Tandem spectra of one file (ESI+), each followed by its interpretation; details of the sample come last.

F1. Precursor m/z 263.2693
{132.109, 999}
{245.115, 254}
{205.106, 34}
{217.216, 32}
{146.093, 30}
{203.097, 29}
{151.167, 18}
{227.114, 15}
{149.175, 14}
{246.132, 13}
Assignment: Ion formula probably C14H35N2O2+. A better scan would help confirm this. Much of the strong signal is not assigned to this ion. RT 721 s.

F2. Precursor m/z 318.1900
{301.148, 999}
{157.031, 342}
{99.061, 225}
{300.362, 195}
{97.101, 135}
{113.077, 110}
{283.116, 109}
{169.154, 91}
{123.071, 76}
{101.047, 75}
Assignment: The ion is C15H28NO6+. A better scan would help confirm this. Much of the strong signal is not assigned to this ion. RT 724 s.

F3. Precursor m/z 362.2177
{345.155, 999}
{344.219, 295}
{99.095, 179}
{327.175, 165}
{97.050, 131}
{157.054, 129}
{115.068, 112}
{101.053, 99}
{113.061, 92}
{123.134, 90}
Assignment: The ion is C17H32NO7+. A better scan would help confirm this. RT 731 s.

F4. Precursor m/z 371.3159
{129.055, 999} = C6H9O3+
{111.044, 891} = C6H7O2+
{101.060, 383} = C5H9O2+
{133.086, 165}
{147.065, 128} = C6H11O4+
{285.010, 128}
{268.264, 102}
{255.120, 99}
{371.318, 93} = precursor
{123.042, 76}
Assignment: [M+H]+ of C22H42O4; best candidate, uncertain: Di(2-ethylhexyl) adipate, CCCCC(CC)COC(=O)CCCCC(=O)OCC(CC)CCCC. RT 731 s.
Ranked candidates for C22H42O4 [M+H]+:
  Di(2-ethylhexyl) adipate, CCCCC(CC)COC(=O)CCCCC(=O)OCC(CC)CCCC (67%)
  Dioctyl adipate, CCCCCCCCOC(=O)CCCCC(=O)OCCCCCCCC (11%)
  something else (22%)

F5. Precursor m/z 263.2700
{132.139, 999} = C7H18NO+
{104.992, 98}
{245.153, 62}
{245.227, 46}
{245.117, 33}
{123.081, 30}
{203.107, 24}
{245.191, 23}
{137.096, 22}
{217.123, 21}
Assignment: Ion formula probably C14H35N2O2+. RT 732 s.

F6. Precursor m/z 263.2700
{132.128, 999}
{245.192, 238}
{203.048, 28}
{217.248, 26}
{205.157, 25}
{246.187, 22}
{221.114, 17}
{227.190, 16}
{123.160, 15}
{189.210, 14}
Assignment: Ion formula probably C14H35N2O2+. A better scan would help confirm this. Much of the strong signal is not assigned to this ion. RT 733 s.

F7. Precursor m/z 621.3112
{565.249, 999} = C29H43O7P2+ loss of C4H8
{509.193, 316}
{335.178, 147} = C19H28O3P+
{271.232, 128}
{241.242, 78}
{279.120, 45}
{215.177, 35}
{453.133, 31}
{433.155, 30}
{243.221, 19}
Assignment: Likely formula C33H50O7P2 ([M+H]+, ion C33H51O7P2+). A better scan would help confirm this. RT 734 s.
Ranked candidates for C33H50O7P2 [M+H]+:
  CC(C)(C)c1ccc(OP2OCC3(CO2)COP(=O)(Oc2ccc(C(C)(C)C)cc2C(C)(C)C)OC3)c(C(C)(C)C)c1 (29%)
  CC(C)(C)c1ccc(OP2(=O)OCC3(CO2)COP(=O)(c2ccc(C(C)(C)C)cc2C(C)(C)C)OC3)c(C(C)(C)C)c1 (in silico) (3%)
  something else (68%)

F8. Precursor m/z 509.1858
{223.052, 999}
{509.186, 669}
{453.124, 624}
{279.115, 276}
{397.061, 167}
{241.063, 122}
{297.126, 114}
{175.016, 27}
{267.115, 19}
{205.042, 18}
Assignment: Reads as metal adduct ion. RT 737 s.

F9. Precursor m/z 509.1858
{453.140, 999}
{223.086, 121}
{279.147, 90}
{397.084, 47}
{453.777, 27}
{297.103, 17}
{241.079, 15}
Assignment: No confident formula. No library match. RT 737 s.

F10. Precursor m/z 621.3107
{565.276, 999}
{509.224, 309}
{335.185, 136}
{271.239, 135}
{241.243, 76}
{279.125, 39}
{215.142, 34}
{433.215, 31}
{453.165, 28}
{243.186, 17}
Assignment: The ion is C33H51O7P2+. A better scan would help confirm this. Much of the strong signal is not assigned to this ion. RT 743 s.

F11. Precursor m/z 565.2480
{509.186, 999} = C25H35O7P2+ loss of C4H8
{223.052, 704} = C11H12O3P+
{453.123, 627} = C21H27O7P2+
{279.115, 603} = C15H20O3P+
{271.206, 334} = C19H27O+
{215.143, 314} = C15H19O+
{565.249, 235} = precursor
{104.107, 205}
{335.177, 147} = C19H28O3P+
{397.062, 119} = C17H19O7P2+
Assignment: Ion formula probably C29H43O7P2+. RT 744 s.

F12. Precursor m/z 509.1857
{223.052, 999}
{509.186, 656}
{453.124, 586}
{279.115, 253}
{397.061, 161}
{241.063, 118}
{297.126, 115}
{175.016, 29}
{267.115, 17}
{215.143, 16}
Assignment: Reads as metal adduct ion. RT 746 s.

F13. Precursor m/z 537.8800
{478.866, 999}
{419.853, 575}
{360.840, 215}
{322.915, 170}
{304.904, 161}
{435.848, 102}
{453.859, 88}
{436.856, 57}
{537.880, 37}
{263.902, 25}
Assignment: Reads as inorganic or metal-containing ion. RT 748 s.

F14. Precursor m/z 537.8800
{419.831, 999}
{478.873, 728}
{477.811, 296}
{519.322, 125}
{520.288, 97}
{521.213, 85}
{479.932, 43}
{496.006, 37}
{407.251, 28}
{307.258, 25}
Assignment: Reads as inorganic or metal-containing ion. A better scan would help confirm this. RT 748 s.

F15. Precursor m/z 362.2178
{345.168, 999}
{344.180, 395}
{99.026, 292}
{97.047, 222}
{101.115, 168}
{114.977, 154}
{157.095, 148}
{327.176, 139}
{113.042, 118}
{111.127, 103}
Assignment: Ion formula probably C17H32NO7+. A better scan would help confirm this. RT 749 s.

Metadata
Source: Homo sapiens
Mass spectrometer: LTQ Velos ETD
This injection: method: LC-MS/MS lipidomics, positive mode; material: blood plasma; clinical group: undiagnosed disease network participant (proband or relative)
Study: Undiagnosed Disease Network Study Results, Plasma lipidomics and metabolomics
